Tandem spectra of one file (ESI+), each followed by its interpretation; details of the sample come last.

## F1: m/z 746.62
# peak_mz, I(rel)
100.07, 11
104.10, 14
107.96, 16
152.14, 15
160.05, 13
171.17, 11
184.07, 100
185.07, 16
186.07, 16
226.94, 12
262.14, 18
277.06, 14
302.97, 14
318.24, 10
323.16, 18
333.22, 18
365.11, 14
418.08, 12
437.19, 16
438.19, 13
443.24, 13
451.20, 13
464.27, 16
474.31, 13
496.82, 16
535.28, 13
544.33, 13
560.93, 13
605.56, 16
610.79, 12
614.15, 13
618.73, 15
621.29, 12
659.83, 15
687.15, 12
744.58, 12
Ion formula probably C41H85N3O6P+. A better scan would help confirm this. It comes off at 5.9 min.

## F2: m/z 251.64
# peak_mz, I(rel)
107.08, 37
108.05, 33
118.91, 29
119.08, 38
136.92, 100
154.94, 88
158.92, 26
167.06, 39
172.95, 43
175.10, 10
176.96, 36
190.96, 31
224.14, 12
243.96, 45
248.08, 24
Reads as inorganic or metal-containing ion. It comes off at 6.5 min.

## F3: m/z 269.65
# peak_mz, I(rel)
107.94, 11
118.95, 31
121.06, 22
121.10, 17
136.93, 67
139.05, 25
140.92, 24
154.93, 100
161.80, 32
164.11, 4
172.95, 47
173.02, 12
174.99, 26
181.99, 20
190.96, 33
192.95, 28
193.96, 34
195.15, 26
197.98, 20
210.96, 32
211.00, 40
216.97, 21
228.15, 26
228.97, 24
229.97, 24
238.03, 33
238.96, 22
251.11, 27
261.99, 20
Reads as inorganic or metal-containing ion. It comes off at 6.8 min.

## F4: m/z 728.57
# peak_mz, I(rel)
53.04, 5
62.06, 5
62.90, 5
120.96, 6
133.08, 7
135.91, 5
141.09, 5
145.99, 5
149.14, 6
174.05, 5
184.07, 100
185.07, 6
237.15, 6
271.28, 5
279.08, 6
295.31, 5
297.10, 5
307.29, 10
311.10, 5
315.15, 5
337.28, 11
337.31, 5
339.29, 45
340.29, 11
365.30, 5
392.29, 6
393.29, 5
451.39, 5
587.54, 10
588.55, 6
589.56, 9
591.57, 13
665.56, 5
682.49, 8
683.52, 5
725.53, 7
Ion formula probably C40H79N3O6P+. It comes off at 9.9 min.

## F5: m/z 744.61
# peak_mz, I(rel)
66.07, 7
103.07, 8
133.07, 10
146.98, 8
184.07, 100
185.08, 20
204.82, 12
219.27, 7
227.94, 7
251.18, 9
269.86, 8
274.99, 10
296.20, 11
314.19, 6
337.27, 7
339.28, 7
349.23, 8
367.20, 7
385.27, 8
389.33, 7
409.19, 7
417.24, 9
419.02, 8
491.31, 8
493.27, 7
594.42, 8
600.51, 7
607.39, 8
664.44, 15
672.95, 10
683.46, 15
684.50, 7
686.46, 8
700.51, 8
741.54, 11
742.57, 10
Ion formula probably C41H83N3O6P+. It comes off at 11.8 min.

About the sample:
Organism: Homo sapiens
MS platform: maXis
Sample: clinical group: cystic fibrosis; material: sputum; extract: ethyl acetate then methanol
Dataset: Old Sputum Longitudinal
